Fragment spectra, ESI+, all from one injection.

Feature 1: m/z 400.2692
  67.055 75% <C5H7+>
  69.070 47% <C5H9+>
  79.055 39% <C6H7+>
  81.070 100% <C6H9+>
  91.055 38% <C7H7+>
  93.070 39% <C7H9+>
  95.050 20% <C6H7O+>
  95.086 39% <C7H11+>
  105.070 33% <C8H9+>
  109.102 24% <C8H13+>
  115.039 25% <C5H7O3+>
  119.086 33% <C9H11+>
  121.101 30% <C9H13+>
  127.039 53% <C6H7O3+>
  131.086 26% <C10H11+>
  133.101 28% <C10H13+>
  173.134 17% <C13H17+>
  347.220 21%
Result: Tentative composition C21H38NO6+. Estimated probability 0.85. Collision energy 27.5.

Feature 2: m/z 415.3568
  55.055 15% <C4H7+>
  67.055 28% <C5H7+>
  69.071 23% <C5H9+>
  79.055 19% <C6H7+>
  81.071 30% <C6H9+>
  83.086 22% <C6H11+>
  91.055 25% <C7H7+>
  93.070 16% <C7H9+>
  95.086 36% <C7H11+>
  107.086 21% <C8H11+>
  119.086 34% <C9H11+>
  121.102 22% <C9H13+>
  133.102 23% <C10H13+>
  157.101 22% <C12H13+>
  159.117 17% <C12H15+>
  163.112 20% <C11H15O+>
  397.346 100%
  415.357 35% <C28H47O2+ (precursor)>
Result: The ion is C28H47O2+. Estimated probability 0.95. Collision energy 27.5.

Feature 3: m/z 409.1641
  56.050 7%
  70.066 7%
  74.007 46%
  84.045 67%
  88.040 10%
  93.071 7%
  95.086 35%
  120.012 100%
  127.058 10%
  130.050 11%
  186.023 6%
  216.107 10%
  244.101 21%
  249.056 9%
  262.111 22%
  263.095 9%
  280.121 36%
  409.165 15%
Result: Small ions: 130.050 C5H8NO3+, 95.086 C7H11+, 93.071 C7H9+, 84.045 C4H6NO+. Tentative formulas, best first: C16H29N2O8S+, score 0.16. Collision energy 27.5.

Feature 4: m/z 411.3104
  55.055 26% <C4H7+>
  57.071 31% <C4H9+>
  67.055 58% <C5H7+>
  69.071 54% <C5H9+>
  71.050 42% <C4H7O+>
  79.055 100% <C6H7+>
  81.070 42% <C6H9+>
  83.086 18% <C6H11+>
  85.102 19% <C6H13+>
  91.055 20% <C7H7+>
  93.071 33% <C7H9+>
  95.086 29% <C7H11+>
  97.065 57% <C6H9O+>
  107.086 28% <C8H11+>
  109.102 27% <C8H13+>
  130.123 50%
  133.086 23%
  261.220 21%
Result: Tentative composition C24H43O5+. Estimated probability 0.86. Collision energy 27.5.

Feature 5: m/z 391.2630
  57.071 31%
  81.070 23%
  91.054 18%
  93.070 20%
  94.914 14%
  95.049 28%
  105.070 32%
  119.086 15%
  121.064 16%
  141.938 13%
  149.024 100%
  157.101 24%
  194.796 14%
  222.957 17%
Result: Small ions: 119.086 C9H11+, 105.070 C8H9+, 95.049 C6H7O+, 93.070 C7H9+, 91.054 C7H7+, 81.070 C6H9+, 57.071 C4H9+. Collision energy 27.5.

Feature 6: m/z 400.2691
  69.071 30% <C5H9+>
  80.872 14%
  81.070 56% <C6H9+>
  84.045 100% <C4H6NO+>
  95.086 22% <C7H11+>
  102.055 42% <C4H8NO2+>
  105.070 19% <C8H9+>
  109.101 13% <C8H13+>
  130.050 63% <C5H8NO3+>
  148.060 75% <C5H10NO4+>
  213.150 17% <C12H21O3+>
  240.138 36%
  241.141 35%
  382.258 23%
  397.399 19%
  400.268 51% <C21H38NO6+ (precursor)>
Result: C21H38NO6+; most likely C21H37NO6 as [M+H]+. No structure assigned. Estimated probability 0.89. Collision energy 27.5.

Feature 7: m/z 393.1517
  70.066 8% <C4H8N+>
  84.045 3%
  204.089 8% <C9H10N5O+>
  216.088 100%
  218.105 7% <C10H12N5O+>
  225.066 11% <C13H9N2O2+>
  226.072 3%
  230.103 10%
  240.088 50% <C11H14NO5+>
  241.096 4%
  246.099 5%
  268.085 6%
  272.115 5%
  300.109 45%
  343.114 4%
  361.127 5% <C15H17N6O5+>
  375.145 3%
  393.150 29% <C16H21N6O6+ (precursor)>
Result: [M+H]+ of C16H20N6O6; best candidate, uncertain: COC(=O)NC(C(=O)OC)C(O)Cc1c(C)nc2n(C)c3nc[nH]c3c(=O)n12. Estimated probability 0.64. Collision energy 27.5.
Possible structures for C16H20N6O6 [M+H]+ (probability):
- COC(=O)NC(C(=O)OC)C(O)Cc1c(C)nc2n(C)c3nc[nH]c3c(=O)n12 0.64
- COC(=O)NC(CC(O)c1c(C)nc2n(C)c3nc[nH]c3c(=O)n12)C(=O)OC (in silico) 0.03
- other 0.33

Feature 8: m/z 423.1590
  82.927 5%
  84.975 5%
  91.055 11% <C7H7+>
  93.071 20% <C7H9+>
  95.050 8% <C6H7O+>
  103.055 9% <C8H7+>
  104.025 4%
  107.050 10% <C7H7O+>
  121.065 100% <C8H9O+>
  125.080 5%
  181.065 37% <C13H9O+>
  197.010 5%
  209.060 46% <C14H9O2+>
  210.068 54% <C14H10O2+•>
  244.092 5%
  319.173 7%
  329.117 27%
  423.163 10% <C28H23O4+ (precursor)>
Result: Tentative composition C28H23O4+. Estimated probability 0.80. Collision energy 27.5.

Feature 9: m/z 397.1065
  84.045 4% <C4H6NO+>
  91.055 12% <C7H7+>
  119.049 29% <C8H7O+>
  147.044 100% <C9H7O2+>
  251.070 5% <C8H15N2O5S+>
Result: Tentative composition C17H21N2O7S+. Estimated probability 0.51. Collision energy 27.5.

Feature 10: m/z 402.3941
  57.071 12% <C4H9+>
  58.066 3% <C3H8N+>
  70.066 29% <C4H8N+>
  71.086 6% <C5H11+>
  72.081 2%
  88.076 35% <C4H10NO+>
  102.092 22% <C5H12NO+>
  246.255 2%
  301.099 1%
  340.357 44%
  384.387 2%
  402.394 100% <C24H52NO3+ (precursor)>
Result: The ion is C24H52NO3+. Class: Organonitrogen compounds. Estimated probability 1.00. Collision energy 27.5.

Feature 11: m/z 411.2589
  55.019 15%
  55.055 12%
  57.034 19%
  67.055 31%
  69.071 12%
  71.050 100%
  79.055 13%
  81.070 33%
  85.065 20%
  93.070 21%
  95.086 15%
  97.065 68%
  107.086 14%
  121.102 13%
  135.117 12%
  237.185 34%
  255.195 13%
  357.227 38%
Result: Mass differences fit 3 H2O to 357.227. Tentative formulas, best first: C19H39O9+, score 0.65. If right, neutral C19H38O9, [M+H]+. Assuming C19H39O9+: main product ions: 357.227 C19H33O6+, 135.117 C10H15+, 121.102 C9H13+, 107.086 C8H11+, 97.065 C6H9O+, 95.086 C7H11+, 93.070 C7H9+, 85.065 C5H9O+, 81.070 C6H9+, 79.055 C6H7+, 71.050 C4H7O+, 69.071 C5H9+, 67.055 C5H7+, 57.034 C3H5O+, 55.055 C4H7+, 55.019 C3H3O+. Collision energy 27.5.

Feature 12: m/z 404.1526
  149.178 2%
  200.212 2%
  242.100 6% <C9H17NNaO5+>
  246.130 2%
  287.110 13% <C11H20NaO7+>
  309.675 2%
  333.115 2%
  363.885 2%
  404.152 100% <C15H27NNaO10+ (precursor)>
Result: C15H27NNaO10+; most likely C15H27NO10 as [M+Na]+. No structure assigned. Estimated probability 0.89. Collision energy 27.5.
Possible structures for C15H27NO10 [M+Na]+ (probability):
- CC(C)(COC1OC(CO)C(O)C(O)C1O)C(O)C(=O)NCCC(=O)O 0.18
- other 0.82

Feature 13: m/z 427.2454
  57.071 9% <C4H9+>
  67.055 3% <C5H7+>
  69.071 10% <C5H9+>
  71.086 6% <C5H11+>
  81.050 4%
  81.071 6% <C6H9+>
  95.086 6% <C7H11+>
  109.102 4% <C8H13+>
  121.102 5% <C9H13+>
  139.112 9% <C9H15O+>
  167.105 10% <C8H16NaO2+>
  203.128 13% <C10H19O4+>
  224.037 3%
  274.059 4%
  301.142 5% <C16H22NaO4+>
  315.121 8% <C16H20NaO5+>
  427.245 100% <C24H36NaO5+ (precursor)>
Result: Tentative composition C24H36NaO5+. Estimated probability 0.79. Collision energy 27.5.

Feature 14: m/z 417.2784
  67.055 38% <C5H7+>
  81.071 53% <C6H9+>
  91.055 37% <C7H7+>
  93.071 40% <C7H9+>
  95.086 32% <C7H11+>
  105.070 89% <C8H9+>
  107.086 36% <C8H11+>
  109.065 100% <C7H9O+>
  119.086 73% <C9H11+>
  121.102 51% <C9H13+>
  131.086 29% <C10H11+>
  133.101 40% <C10H13+>
  135.117 35% <C10H15+>
  145.101 39% <C11H13+>
  147.044 38% <C9H7O2+>
  147.117 26% <C11H15+>
  161.096 27% <C11H13O+>
  171.117 33% <C13H15+>
Result: Tentative composition C29H37O2+. Estimated probability 0.77. Collision energy 27.5.

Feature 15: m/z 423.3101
  57.071 7% <C4H9+>
  67.055 11% <C5H7+>
  69.070 6% <C5H9+>
  71.086 5% <C5H11+>
  79.055 4% <C6H7+>
  81.070 16% <C6H9+>
  91.055 4% <C7H7+>
  93.070 7% <C7H9+>
  95.086 11% <C7H11+>
  105.070 7% <C8H9+>
  107.086 8% <C8H11+>
  109.065 22% <C7H9O+>
  109.101 4% <C8H13+>
  123.081 37% <C8H11O+>
  135.080 10% <C9H11O+>
  179.143 100% <C12H19O+>
  331.263 28%
  423.310 80% <C25H43O5+ (precursor)>
Result: C25H43O5+; most likely C25H42O5 as [M+H]+. No structure assigned. Estimated probability 0.81. Collision energy 27.5.
Possible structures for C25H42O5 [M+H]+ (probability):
- CCCCCc1oc(C=CCCCCCCCCC(=O)OCC(O)CO)c(C)c1C (in silico) 0.16
- other 0.84

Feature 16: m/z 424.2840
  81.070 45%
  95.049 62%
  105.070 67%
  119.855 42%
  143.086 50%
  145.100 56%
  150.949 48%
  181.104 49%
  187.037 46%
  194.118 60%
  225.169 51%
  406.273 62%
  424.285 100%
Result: Tentative composition C27H38NO3+. Collision energy 27.5.

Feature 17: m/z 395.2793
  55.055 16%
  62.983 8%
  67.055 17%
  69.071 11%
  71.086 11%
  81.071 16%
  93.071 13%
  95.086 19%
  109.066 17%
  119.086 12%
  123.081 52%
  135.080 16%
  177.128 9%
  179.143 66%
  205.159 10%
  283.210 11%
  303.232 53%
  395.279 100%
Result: Small ions: 135.080 C9H11O+, 123.081 C8H11O+, 119.086 C9H11+, 109.066 C7H9O+, 93.071 C7H9+, 67.055 C5H7+. Collision energy 27.5.

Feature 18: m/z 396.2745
  67.055 6% <C5H7+>
  68.050 7% <C4H6N+>
  69.058 8%
  70.066 71% <C4H8N+>
  81.071 6% <C6H9+>
  82.066 6% <C5H8N+>
  83.074 10%
  84.045 6% <C4H6NO+>
  84.081 10% <C5H10N+>
  110.071 4%
  154.086 9% <C8H12NO2+>
  172.961 4%
  236.166 5%
  254.175 97% <C14H24NO3+>
  331.051 11%
  354.065 5%
  377.083 7%
  396.275 100% <C22H38NO5+ (precursor)>
Result: Tentative composition C22H38NO5+. Estimated probability 0.51. Collision energy 27.5.

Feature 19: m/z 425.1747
  86.097 8%
  91.055 8% <C7H7+>
  93.070 12% <C7H9+>
  103.055 7% <C8H7+>
  104.107 26%
  107.049 10% <C7H7O+>
  121.065 40% <C8H9O+>
  155.086 8% <C12H11+>
  165.070 46% <C13H9+>
  183.081 20% <C13H11O+>
  193.064 8%
  194.073 8%
  195.080 11%
  211.075 100% <C14H11O2+>
  212.083 53% <C14H12O2+•>
  213.091 11% <C14H13O2+>
  317.119 7% <C21H17O3+>
  425.172 15% <C28H25O4+ (precursor)>
Result: C28H25O4+; most likely C28H24O4 as [M+H]+. No structure assigned. Estimated probability 0.73. Collision energy 27.5.

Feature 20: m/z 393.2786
  55.055 33% <C4H7+>
  67.055 51% <C5H7+>
  69.071 31% <C5H9+>
  81.070 76% <C6H9+>
  91.055 52% <C7H7+>
  93.070 86% <C7H9+>
  95.050 64% <C6H7O+>
  95.086 56% <C7H11+>
  105.070 100% <C8H9+>
  107.086 48% <C8H11+>
  109.102 31% <C8H13+>
  119.086 77% <C9H11+>
  121.101 41% <C9H13+>
  133.102 32% <C10H13+>
  145.101 66% <C11H13+>
  157.101 45% <C12H13+>
  159.118 30% <C12H15+>
  171.117 34% <C13H15+>
Result: C27H37O2+; most likely C27H36O2 as [M+H]+. No structure assigned. Estimated probability 0.73. Collision energy 27.5.
Possible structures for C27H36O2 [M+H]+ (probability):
- 3-hydroxy-10'-apo-alpha-carotenal, CC(C=CC=O)=CC=CC=C(C)C=CC=C(C)C=CC1C(C)=CC(O)CC1(C)C 0.37
- other 0.63

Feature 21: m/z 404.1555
  69.034 7% <C4H5O+>
  70.066 10% <C4H8N+>
  76.022 5%
  84.045 5% <C4H6NO+>
  84.082 5% <C5H10N+>
  85.029 9% <C4H5O2+>
  128.005 5%
  136.076 8% <C8H10NO+>
  164.070 14% <C9H10NO2+>
  192.065 28% <C10H10NO3+>
  196.097 12% <C10H14NO3+>
  218.907 5%
  224.092 100% <C11H14NO4+>
  236.927 6%
  242.102 29%
  285.352 7%
  310.072 5%
Result: C17H26NO10+; most likely C17H25NO10 as [M+H]+. No structure assigned. Estimated probability 0.81. Collision energy 27.5.

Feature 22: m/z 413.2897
  55.055 49% <C4H7+>
  57.071 36% <C4H9+>
  60.056 25%
  67.055 66% <C5H7+>
  69.071 65% <C5H9+>
  81.071 100% <C6H9+>
  83.086 65% <C6H11+>
  93.070 26% <C7H9+>
  95.086 69% <C7H11+>
  97.102 25% <C7H13+>
  109.102 27% <C8H13+>
  121.102 35% <C9H13+>
  123.117 24% <C9H15+>
  149.133 22% <C11H17+>
  159.065 90% <C7H11O4+>
  237.222 42% <C16H29O+>
  353.267 90%
  381.274 19%
Result: Tentative composition C23H41O6+. Collision energy 27.5.

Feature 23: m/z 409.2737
  55.055 20% <C4H7+>
  56.966 22%
  67.055 32% <C5H7+>
  81.070 41% <C6H9+>
  91.055 51% <C7H7+>
  93.070 50% <C7H9+>
  95.050 59% <C6H7O+>
  95.086 44% <C7H11+>
  105.070 100% <C8H9+>
  107.086 28% <C8H11+>
  119.086 65% <C9H11+>
  121.065 26% <C8H9O+>
  131.086 30% <C10H11+>
  145.101 37% <C11H13+>
  147.116 39% <C11H15+>
  165.091 28% <C10H13O2+>
  221.154 50% <C14H21O2+>
  409.273 23% <C27H37O3+ (precursor)>
Result: C27H37O3+; most likely C27H36O3 as [M+H]+. No structure assigned. Estimated probability 0.79. Collision energy 27.5.
Possible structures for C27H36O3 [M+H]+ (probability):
- Apo-10'-violaxanthal, CC(C=CC=O)=CC=CC=C(C)C=CC=C(C)C=CC12OC1(C)CC(O)CC2(C)C 0.23
- CC(C=CC=O)=CC=CC=C(C)C=CC=C(C)C1C=C2C(C)(C)CC(O)CC2(C)O1 (in silico) 0.05
- CC(=O)CCCC(C)(C)C(=O)C=CC(C)=CC=CC(C)=CC=CC=C(C)C=CC=O 0.03
- other 0.69

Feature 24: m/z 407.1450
  70.066 21% <C4H8N+>
  84.081 13% <C5H10N+>
  118.035 7%
  120.081 13% <C8H10N+>
  195.092 16% <C13H11N2+>
  209.107 10% <C14H13N2+>
  223.086 8% <C14H11N2O+>
  224.094 33% <C14H12N2O+•>
  237.101 14%
  243.113 12% <C14H15N2O2+>
  261.921 8%
  283.107 100%
  311.102 52% <C17H15N2O4+>
  329.114 39% <C17H17N2O5+>
  339.097 9%
  357.109 13% <C18H17N2O6+>
  389.134 52% <C19H21N2O7+>
  407.144 98% <C19H23N2O8+ (precursor)>
Result: C19H23N2O8+; most likely C19H22N2O8 as [M+H]+. No structure assigned. Estimated probability 0.70. Collision energy 27.5.
Possible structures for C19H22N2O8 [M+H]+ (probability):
- Cc1c(C(=O)O)[nH]c(Cc2[nH]c(C(=O)O)c(C)c2CCC(=O)O)c1CCC(=O)O 0.16
- other 0.84

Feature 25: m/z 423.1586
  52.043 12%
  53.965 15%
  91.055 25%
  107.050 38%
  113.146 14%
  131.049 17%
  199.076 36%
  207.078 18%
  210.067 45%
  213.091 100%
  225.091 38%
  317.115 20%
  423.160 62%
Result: Small ions: 131.049 C9H7O+, 107.050 C7H7O+, 91.055 C7H7+. Collision energy 27.5.

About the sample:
Organism listed for the study: Marchantia polymorpha
Acquired on: Q Exactive
Project: Reference metabolome of Marchantia polymorpha, several tissues, redundant spectra removed
